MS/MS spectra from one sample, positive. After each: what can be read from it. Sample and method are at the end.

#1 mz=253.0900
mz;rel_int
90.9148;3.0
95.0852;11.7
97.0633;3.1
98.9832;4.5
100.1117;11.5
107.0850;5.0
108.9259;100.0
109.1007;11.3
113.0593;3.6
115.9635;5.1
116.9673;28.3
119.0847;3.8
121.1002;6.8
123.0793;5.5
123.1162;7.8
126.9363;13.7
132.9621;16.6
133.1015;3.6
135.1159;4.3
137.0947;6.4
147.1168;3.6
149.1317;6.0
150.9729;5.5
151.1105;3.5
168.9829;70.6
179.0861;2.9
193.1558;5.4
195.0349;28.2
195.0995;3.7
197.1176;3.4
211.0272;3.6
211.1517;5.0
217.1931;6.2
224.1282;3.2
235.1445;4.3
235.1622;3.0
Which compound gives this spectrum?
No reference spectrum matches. No confident formula. By mass alone: 149.1317 C11H17+, 123.1162 C9H15+, 121.1002 C9H13+, 109.1007 C8H13+, 107.0850 C8H11+, 95.0852 C7H11+. RT 26.2 min.

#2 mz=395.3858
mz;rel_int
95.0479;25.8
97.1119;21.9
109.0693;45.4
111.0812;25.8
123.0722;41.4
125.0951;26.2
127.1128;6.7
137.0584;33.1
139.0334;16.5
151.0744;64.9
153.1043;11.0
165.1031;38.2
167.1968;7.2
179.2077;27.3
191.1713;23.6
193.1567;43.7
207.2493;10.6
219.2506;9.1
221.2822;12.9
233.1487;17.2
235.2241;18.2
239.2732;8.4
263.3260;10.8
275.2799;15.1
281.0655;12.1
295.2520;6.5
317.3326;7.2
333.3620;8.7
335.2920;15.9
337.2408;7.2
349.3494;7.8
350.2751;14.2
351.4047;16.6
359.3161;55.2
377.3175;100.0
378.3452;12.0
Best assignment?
Composition C26H51O2+; not identified further. A better scan would help confirm this. Much of the strong signal is not assigned to this ion. RT 26.3 min.

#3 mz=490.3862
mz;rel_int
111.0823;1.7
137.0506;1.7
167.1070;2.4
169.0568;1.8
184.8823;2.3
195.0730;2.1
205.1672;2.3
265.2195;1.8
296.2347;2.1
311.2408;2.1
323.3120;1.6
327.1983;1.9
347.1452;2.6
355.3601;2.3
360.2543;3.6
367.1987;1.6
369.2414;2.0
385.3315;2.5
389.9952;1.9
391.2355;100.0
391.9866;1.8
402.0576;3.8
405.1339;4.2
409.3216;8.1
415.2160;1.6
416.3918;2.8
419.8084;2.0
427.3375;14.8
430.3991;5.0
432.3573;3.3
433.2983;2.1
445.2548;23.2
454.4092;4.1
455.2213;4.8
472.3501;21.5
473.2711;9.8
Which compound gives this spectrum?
Ion formula probably C30H52NO4+. Much of the strong signal is not assigned to this ion. RT 27.8 min.

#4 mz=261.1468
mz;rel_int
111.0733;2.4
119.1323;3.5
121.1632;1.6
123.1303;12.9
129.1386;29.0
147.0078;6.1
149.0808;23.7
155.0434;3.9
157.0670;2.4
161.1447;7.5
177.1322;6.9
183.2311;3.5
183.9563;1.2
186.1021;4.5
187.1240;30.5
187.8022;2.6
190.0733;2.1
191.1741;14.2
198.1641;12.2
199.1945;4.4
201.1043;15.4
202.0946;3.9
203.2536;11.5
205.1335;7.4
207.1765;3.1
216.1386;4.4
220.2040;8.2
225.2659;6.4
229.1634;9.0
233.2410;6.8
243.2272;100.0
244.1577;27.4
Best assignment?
Composition C16H21O3+; not identified further. Another ion of the same compound would help confirm this. Much of the strong signal is not assigned to this ion. RT 28.0 min.

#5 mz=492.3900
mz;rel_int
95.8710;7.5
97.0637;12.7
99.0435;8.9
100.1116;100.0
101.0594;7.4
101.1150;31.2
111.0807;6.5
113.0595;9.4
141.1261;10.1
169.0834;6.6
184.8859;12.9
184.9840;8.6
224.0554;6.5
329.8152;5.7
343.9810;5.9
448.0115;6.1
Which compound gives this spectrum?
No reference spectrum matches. No confident formula. By mass alone: 113.0595 C6H9O2+, 101.0594 C5H9O2+, 100.1116 C6H14N+, 99.0435 C5H7O2+. RT 28.2 min.

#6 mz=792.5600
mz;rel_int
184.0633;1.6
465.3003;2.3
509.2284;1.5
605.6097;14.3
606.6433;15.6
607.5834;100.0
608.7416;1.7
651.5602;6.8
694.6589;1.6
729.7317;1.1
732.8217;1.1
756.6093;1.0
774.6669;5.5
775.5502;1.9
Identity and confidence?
Ion formula probably C42H81NO10P+. The selected precursor is its M+2 isotope peak. RT 28.9 min.

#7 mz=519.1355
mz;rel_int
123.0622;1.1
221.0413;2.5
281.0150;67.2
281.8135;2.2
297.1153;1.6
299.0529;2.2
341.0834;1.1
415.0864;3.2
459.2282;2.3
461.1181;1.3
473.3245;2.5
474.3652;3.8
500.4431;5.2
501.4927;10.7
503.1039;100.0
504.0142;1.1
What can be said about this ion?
Reads as siloxane background ion. A better scan would help confirm this. (p = 0.93). RT 29.3 min.

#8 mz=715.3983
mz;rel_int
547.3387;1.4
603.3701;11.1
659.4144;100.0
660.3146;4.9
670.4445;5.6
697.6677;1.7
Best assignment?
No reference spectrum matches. Candidate ion formulas, none certain: C38H60NaO11+, score 0.11. RT 29.8 min.

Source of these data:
Organism: Mus musculus
MS platform: LTQ Orbitrap Velos
Study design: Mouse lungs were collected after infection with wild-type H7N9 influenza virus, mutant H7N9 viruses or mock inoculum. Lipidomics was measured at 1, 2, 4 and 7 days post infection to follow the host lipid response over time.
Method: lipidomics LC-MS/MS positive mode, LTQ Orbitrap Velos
Time: 2 days
Material: lung
Treatment: mock infection (PBS)
Title: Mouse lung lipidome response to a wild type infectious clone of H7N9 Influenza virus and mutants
